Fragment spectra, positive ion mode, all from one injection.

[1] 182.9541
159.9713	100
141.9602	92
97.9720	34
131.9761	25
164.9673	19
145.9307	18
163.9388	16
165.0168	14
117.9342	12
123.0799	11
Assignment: Reads as inorganic or metal-containing ion. Retention time: 2.5 min.

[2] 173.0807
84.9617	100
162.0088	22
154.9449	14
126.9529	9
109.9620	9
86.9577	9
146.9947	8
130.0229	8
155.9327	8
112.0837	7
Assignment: Reads as inorganic or metal-containing ion. This scan alone may not settle the call. Retention time: 2.5 min.

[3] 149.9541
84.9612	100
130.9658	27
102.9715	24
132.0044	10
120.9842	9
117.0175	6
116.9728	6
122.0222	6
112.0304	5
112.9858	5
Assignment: Reads as inorganic or metal-containing ion. Retention time: 2.5 min.

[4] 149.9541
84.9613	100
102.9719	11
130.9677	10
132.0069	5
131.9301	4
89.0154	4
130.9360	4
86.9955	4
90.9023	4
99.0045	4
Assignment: Reads as inorganic or metal-containing ion. Retention time: 2.5 min.

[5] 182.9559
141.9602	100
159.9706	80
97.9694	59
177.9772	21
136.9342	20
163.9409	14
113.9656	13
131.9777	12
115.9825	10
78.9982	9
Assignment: Reads as inorganic or metal-containing ion. Retention time: 2.5 min.

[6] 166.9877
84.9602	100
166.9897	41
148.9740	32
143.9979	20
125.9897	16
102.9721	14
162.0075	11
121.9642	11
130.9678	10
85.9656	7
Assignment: Reads as inorganic or metal-containing ion. Retention time: 2.6 min.

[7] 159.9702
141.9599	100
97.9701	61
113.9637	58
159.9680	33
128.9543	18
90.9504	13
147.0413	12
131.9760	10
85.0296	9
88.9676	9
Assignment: Reads as inorganic or metal-containing ion. Retention time: 2.6 min.

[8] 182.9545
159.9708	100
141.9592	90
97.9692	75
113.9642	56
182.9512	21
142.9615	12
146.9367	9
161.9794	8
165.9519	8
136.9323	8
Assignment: Reads as inorganic or metal-containing ion. Retention time: 2.7 min.

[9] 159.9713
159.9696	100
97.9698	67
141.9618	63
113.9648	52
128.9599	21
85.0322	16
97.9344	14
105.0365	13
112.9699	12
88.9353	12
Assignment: Reads as inorganic or metal-containing ion. Retention time: 2.7 min.

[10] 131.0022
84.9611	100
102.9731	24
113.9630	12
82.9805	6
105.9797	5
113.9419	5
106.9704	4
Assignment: Reads as inorganic or metal-containing ion. Retention time: 2.7 min.

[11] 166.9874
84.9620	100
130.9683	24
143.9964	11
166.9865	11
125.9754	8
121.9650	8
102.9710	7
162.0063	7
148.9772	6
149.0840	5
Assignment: Reads as inorganic or metal-containing ion. Retention time: 2.7 min.

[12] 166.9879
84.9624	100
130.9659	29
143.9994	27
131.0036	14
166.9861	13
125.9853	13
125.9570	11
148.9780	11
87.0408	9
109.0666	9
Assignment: Reads as inorganic or metal-containing ion. Retention time: 2.7 min.

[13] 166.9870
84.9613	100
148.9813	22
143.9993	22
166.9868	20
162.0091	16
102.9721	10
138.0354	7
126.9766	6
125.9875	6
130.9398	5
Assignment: Reads as inorganic or metal-containing ion. Retention time: 2.7 min.

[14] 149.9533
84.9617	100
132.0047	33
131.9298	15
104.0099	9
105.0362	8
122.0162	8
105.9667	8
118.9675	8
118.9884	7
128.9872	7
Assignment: Reads as inorganic or metal-containing ion. Retention time: 2.7 min.

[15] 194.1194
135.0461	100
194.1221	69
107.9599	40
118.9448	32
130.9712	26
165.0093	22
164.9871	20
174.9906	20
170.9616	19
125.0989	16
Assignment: Reads as inorganic or metal-containing ion. This scan alone may not settle the call. Retention time: 2.8 min.

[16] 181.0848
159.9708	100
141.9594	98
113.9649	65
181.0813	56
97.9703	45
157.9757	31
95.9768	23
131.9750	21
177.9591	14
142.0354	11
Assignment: Reads as inorganic or metal-containing ion. Retention time: 2.8 min.

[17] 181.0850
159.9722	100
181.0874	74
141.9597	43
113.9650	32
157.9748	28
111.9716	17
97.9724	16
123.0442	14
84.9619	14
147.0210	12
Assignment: Ion formula probably C10H13O3+. This scan alone may not settle the call. Much of the strong signal is not assigned to this ion. Retention time: 2.8 min.

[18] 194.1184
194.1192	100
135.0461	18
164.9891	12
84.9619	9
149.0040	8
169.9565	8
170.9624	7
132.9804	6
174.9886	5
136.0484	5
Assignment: Ion formula probably C11H16NO2+. This scan alone may not settle the call. Retention time: 2.8 min.

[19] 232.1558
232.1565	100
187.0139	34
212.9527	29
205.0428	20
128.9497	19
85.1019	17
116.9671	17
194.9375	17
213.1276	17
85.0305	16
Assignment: Ion formula probably C11H22NO4+. This scan alone may not settle the call. Much of the strong signal is not assigned to this ion. Retention time: 2.8 min.

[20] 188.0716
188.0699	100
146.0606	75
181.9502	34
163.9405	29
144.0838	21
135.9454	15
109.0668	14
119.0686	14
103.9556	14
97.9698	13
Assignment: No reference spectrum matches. No formula scored well. Losses from the precursor: CO2 to 144.0838. Retention time: 2.8 min.

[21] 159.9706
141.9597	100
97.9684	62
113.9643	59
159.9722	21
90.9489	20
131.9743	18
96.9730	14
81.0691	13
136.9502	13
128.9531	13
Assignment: Reads as inorganic or metal-containing ion. Retention time: 2.8 min.

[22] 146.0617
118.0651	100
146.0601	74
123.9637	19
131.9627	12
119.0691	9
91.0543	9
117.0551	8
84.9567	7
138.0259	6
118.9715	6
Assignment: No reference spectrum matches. No formula scored well. Retention time: 2.9 min.

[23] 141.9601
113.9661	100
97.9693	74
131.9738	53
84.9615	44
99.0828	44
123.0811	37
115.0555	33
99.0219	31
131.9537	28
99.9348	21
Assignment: Ion formula probably C4NO3S+. This ion alone may not settle the call. Much of the strong signal is not assigned to this ion. Retention time: 2.9 min.

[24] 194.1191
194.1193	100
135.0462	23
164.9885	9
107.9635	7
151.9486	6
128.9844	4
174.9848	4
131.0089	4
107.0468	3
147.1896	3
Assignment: The ion is C11H16NO2+. This scan alone may not settle the call. Retention time: 2.9 min.

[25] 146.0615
146.0621	100	C9H8NO+ (precursor)
118.0662	37	C8H8N+ loss of CO
121.9684	12
122.0185	7
117.0590	6	C8H7N+•
121.0007	4
104.0081	3
119.0684	3
132.0460	3	C8H6NO+ loss of CH2
84.9588	2
Assignment: Ion formula probably C9H8NO+. Retention time: 2.9 min.

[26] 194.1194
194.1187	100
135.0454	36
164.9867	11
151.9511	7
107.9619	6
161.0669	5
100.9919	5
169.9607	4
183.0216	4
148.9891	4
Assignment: Reads as inorganic or metal-containing ion. This scan alone may not settle the call. Retention time: 2.9 min.

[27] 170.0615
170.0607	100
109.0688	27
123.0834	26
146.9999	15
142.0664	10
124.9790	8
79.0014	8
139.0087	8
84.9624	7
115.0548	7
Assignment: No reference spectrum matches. No formula scored well. Losses from the precursor: CO to 142.0664. Retention time: 2.9 min.

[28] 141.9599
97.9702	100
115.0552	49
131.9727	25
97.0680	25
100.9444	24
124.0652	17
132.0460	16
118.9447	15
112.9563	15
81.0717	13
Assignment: Ion formula probably C4NO3S+. This ion alone may not settle the call. Much of the strong signal is not assigned to this ion. Retention time: 2.9 min.

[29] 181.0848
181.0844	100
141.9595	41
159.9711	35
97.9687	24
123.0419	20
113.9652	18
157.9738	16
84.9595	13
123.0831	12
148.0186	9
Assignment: Reads as inorganic or metal-containing ion. This scan alone may not settle the call. Retention time: 3.0 min.

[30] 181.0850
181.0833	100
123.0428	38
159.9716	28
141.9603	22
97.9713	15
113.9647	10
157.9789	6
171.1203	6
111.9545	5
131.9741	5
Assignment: Reads as inorganic or metal-containing ion. This scan alone may not settle the call. Retention time: 3.0 min.

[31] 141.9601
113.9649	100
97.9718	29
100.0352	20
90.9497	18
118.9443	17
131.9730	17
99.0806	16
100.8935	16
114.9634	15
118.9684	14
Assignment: Reads as inorganic or metal-containing ion. Retention time: 3.0 min.

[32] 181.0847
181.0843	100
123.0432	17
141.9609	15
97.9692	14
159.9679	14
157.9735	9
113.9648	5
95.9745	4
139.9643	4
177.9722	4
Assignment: Reads as inorganic or metal-containing ion. This scan alone may not settle the call. Retention time: 3.0 min.

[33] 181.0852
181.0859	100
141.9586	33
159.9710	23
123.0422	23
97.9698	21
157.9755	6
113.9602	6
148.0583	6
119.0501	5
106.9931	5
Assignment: Reads as inorganic or metal-containing ion. This scan alone may not settle the call. Retention time: 3.0 min.

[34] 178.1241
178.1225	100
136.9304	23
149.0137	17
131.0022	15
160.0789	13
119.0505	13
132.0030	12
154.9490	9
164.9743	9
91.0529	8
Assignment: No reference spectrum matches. No formula scored well. Losses from the precursor: C3H9N to 119.0505. Retention time: 3.0 min.

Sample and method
Organism or sample type: Mus musculus
MS platform: maXis 4G
Preparation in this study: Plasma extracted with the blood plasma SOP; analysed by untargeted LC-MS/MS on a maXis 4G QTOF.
Run details: group: specific-pathogen-free mouse
Project: Nobel twin study blood plasma
Tags: blood, serum, twins, NAFLD, Cirrhosis
